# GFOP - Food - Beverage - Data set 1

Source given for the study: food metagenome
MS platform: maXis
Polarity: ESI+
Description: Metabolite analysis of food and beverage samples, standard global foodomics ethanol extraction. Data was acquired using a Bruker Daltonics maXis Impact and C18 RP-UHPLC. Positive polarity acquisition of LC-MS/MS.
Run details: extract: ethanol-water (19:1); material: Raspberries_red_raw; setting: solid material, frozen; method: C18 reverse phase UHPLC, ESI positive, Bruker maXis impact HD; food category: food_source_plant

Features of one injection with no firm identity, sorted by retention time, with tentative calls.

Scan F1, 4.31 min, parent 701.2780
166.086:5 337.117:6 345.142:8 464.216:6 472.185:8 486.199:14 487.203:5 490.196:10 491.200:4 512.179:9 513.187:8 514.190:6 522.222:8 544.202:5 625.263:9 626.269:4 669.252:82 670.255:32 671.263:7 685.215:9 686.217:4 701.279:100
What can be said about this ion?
[M+Na]+ of C35H42N4O10; best candidate, uncertain: Hv-NCC-1, COC(=O)C1C(=O)c2c([nH]c(Cc3[nH]c(C=O)c(C)c3CCO)c2C)C1c1[nH]c(CC2NC(=O)C(C(O)CO)=C2C)c(C)c1CCC(=O)O. Likely class: Tetrapyrroles and derivatives. (p = 0.70).
Possible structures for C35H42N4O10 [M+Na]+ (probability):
  Hv-NCC-1, COC(=O)C1C(=O)c2c([nH]c(Cc3[nH]c(C=O)c(C)c3CCO)c2C)C1c1[nH]c(CC2NC(=O)C(C(O)CO)=C2C)c(C)c1CCC(=O)O (0.70)
  something else (0.30)
Peaks:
  701.279 C35H42N4NaO10+ (precursor)
  671.263 C34H40N4NaO9+
  669.252 C34H38N4NaO9+
  166.086 C9H12NO2+

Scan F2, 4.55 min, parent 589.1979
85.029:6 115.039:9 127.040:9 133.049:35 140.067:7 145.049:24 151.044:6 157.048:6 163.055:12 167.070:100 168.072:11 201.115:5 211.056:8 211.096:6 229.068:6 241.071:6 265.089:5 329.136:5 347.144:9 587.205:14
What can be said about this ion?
Tentative composition C22H37O18+. Another ion of the same compound would help confirm this. (p = 0.75).
Peaks:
  329.136 C19H21O5+
  241.071 C11H13O6+
  229.068 C10H13O6+
  211.096 C11H15O4+
  167.070 C9H11O3+
  157.048 C7H9O4+
  145.049 C6H9O4+
  133.049 C5H9O4+
  127.040 C6H7O3+
  115.039 C5H7O3+
  85.029 C4H5O2+

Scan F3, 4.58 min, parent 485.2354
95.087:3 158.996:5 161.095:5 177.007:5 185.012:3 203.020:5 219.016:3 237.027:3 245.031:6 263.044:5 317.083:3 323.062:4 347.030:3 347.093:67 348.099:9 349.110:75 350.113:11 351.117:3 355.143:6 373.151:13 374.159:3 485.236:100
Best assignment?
Ion C22H38NaO10+, likely [M+Na]+ of C22H38O10; structure open. (p = 0.90).
Possible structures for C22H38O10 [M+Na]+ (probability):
  Linalool-3-Rutinoside, C=CC(C)(CCC=C(C)C)OC1OC(COC2OC(C)C(O)C(O)C2O)C(O)C(O)C1O (0.26)
  C=CC(C)(CCC=C(C)C)OC1OC(CO)C(O)C(OC2OC(C)C(O)C(O)C2O)C1O (0.05)
  C=CC(C)(CCC=C(C)C)OC1OC(CO)C(O)C(O)C1OC1OC(C)C(O)C(O)C1O (0.04)
  something else (0.65)
Peaks:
  485.236 C22H38NaO10+ (precursor)
  373.151 C17H25O9+
  161.095 C11H13O+

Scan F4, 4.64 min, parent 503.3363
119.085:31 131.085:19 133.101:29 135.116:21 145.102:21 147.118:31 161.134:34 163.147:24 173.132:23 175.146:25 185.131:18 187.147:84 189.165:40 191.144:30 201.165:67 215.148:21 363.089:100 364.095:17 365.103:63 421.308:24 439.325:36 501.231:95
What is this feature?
The ion is C30H47O6+. Likely class: Prenol lipids. (p = 1.00).
Peaks:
  421.308 C29H41O2+
  201.165 C15H21+
  191.144 C13H19O+
  189.165 C14H21+
  187.147 C14H19+
  185.131 C14H17+
  173.132 C13H17+
  163.147 C12H19+
  147.118 C11H15+
  145.102 C11H13+
  135.116 C10H15+
  133.101 C10H13+
  131.085 C10H11+
  119.085 C9H11+

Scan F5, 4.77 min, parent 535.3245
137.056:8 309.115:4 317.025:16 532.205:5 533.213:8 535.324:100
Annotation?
The ion is C28H48NaO8+. Another ion of the same compound would help confirm this.

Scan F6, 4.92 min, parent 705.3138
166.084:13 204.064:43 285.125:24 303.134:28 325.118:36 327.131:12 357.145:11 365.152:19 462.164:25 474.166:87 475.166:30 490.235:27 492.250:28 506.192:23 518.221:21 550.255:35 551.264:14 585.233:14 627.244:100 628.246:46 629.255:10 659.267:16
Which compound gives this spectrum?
Ion C37H45N4O10+, likely [M+H]+ of C37H44N4O10; structure open. Likely class: Tetrapyrroles and derivatives. (p = 0.83).
Possible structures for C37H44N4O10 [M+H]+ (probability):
  COC(=O)C1C(=O)c2c([nH]c(Cc3[nH]c(C=O)c(C)c3CCO)c2C)C1c1[nH]c(CC2NC(=O)C(CCOC(C)=O)=C2C)c(C)c1CCC(=O)O (in silico) (0.11)
  something else (0.89)
Peaks:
  659.267 C35H39N4O9+
  629.255 C34H37N4O8+
  627.244 C34H35N4O8+
  585.233 C32H33N4O7+
  506.192 C27H28N3O7+
  475.166 C23H27N2O9+
  474.166 C26H24N3O6+
  462.164 C25H24N3O6+
  325.118 C18H17N2O4+
  303.134 C16H19N2O4+
  204.064 C11H10NO3+

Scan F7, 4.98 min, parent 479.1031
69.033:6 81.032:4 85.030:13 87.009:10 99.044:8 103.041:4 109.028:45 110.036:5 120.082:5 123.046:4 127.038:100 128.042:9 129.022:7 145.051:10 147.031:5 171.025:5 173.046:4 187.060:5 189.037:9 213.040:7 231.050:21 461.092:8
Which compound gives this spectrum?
Ion C18H23O15+, likely [M+H]+ of C18H22O15; structure open. (p = 0.73).
Peaks:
  461.092 C18H21O14+
  231.050 C9H11O7+
  213.040 C9H9O6+
  189.037 C7H9O6+
  187.060 C8H11O5+
  145.051 C6H9O4+
  127.038 C6H7O3+
  109.028 C6H5O2+
  99.044 C5H7O2+
  69.033 C4H5O+

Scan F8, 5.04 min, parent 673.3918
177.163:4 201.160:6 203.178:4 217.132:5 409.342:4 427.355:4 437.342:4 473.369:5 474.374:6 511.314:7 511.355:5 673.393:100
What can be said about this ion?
Ion C36H58NaO10+, likely [M+Na]+ of C36H58O10; structure open. Likely class: Prenol lipids. This scan alone may not settle the call. (p = 0.88).
Possible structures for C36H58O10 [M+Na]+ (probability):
  Pedunculoside, CC1CCC2(C(=O)OC3OC(CO)C(O)C(O)C3O)CCC3(C)C(=CCC4C5(C)CCC(O)C(C)(CO)C5CCC43C)C2C1(C)O (0.06)
  CC1C(CO)CCC2(C(=O)OC3OC(CO)C(O)C(O)C3O)CCC3(C)C(=CCC4C5(C)CC(O)C(O)C(C)(C)C5CCC43C)C12 (0.03)
  Rosamultin, CC1CCC2(C(=O)OC3OC(CO)C(O)C(O)C3O)CCC3(C)C(=CCC4C5(C)CC(O)C(O)C(C)(C)C5CCC43C)C2C1(C)O (0.03)
  something else (0.88)
Peaks:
  673.393 C36H58NaO10+ (precursor)
  437.342 C30H45O2+
  177.163 C13H21+

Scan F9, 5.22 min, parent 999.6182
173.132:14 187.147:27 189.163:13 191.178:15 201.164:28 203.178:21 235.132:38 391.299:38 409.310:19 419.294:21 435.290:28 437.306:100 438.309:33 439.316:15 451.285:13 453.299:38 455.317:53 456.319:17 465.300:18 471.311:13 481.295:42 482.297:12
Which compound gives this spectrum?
Small ions: 173.132 C13H17+. No formula scored well. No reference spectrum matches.

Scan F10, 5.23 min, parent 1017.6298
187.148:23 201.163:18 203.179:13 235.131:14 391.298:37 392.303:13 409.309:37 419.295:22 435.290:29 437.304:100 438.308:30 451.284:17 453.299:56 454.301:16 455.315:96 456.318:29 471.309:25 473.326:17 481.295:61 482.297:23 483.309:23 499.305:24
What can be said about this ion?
No formula scored well. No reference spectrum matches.

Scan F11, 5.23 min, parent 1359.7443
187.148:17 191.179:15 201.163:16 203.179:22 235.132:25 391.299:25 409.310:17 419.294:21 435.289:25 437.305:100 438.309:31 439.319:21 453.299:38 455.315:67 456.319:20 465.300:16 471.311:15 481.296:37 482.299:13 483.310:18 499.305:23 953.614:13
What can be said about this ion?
[M+H]+ of C72H110O24; probably Coreanoside F1, CC1CCC2(C(=O)OC3OC(CO)C(O)C(O)C3O)CCC3(C)C(=CCC4C5(C)CC(O)C(O)C(C)(C(=O)OC6C(O)CC7(C)C(CCC8(C)C7CC=C7C9C(C(=O)OC%10OC(CO)C(O)C(O)C%10O)(CCC(C)C9(C)O)CCC78C)C6(CO)C(=O)O)C5CCC43C)C2C1(C)O or a near isomer. (p = 0.86).
Possible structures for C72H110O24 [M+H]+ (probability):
  Coreanoside F1, CC1CCC2(C(=O)OC3OC(CO)C(O)C(O)C3O)CCC3(C)C(=CCC4C5(C)CC(O)C(O)C(C)(C(=O)OC6C(O)CC7(C)C(CCC8(C)C7CC=C7C9C(C(=O)OC%10OC(CO)C(O)C(O)C%10O)(CCC(C)C9(C)O)CCC78C)C6(CO)C(=O)O)C5CCC43C)C2C1(C)O (0.27)
  CC1(C)CCC2(C(=O)OC3OC(CO)C(O)C(O)C3O)CCC3(C)C(=CCC4C5(C)CC(O)C(O)C(C)(C(=O)OC6C(O)CC7(C)C(CCC8(C)C7CC=C7C9C(O)C(C)(C)CCC9(C(=O)OC9OC(CO)C(O)C(O)C9O)CCC78C)C6(CO)C(=O)O)C5CCC43C)C2C1O (0.07)
  something else (0.66)
Peaks:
  499.305 C30H43O6+
  483.310 C30H43O5+
  471.311 C29H43O5+
  465.300 C30H41O4+
  455.315 C29H43O4+
  453.299 C29H41O4+
  439.319 C29H43O3+
  437.305 C29H41O3+
  435.289 C29H39O3+
  419.294 C29H39O2+
  409.310 C28H41O2+
  391.299 C28H39O+
  235.132 C14H19O3+
  203.179 C15H23+
  201.163 C15H21+
  191.179 C14H23+
  187.148 C14H19+

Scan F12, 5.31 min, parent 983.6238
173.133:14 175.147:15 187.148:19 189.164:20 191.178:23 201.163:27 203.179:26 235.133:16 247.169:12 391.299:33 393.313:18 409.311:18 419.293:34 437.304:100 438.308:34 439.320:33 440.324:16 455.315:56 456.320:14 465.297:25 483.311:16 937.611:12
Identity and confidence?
No formula scored well. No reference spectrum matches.

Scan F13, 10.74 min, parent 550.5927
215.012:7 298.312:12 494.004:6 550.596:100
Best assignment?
Tentative composition C37H76NO+.
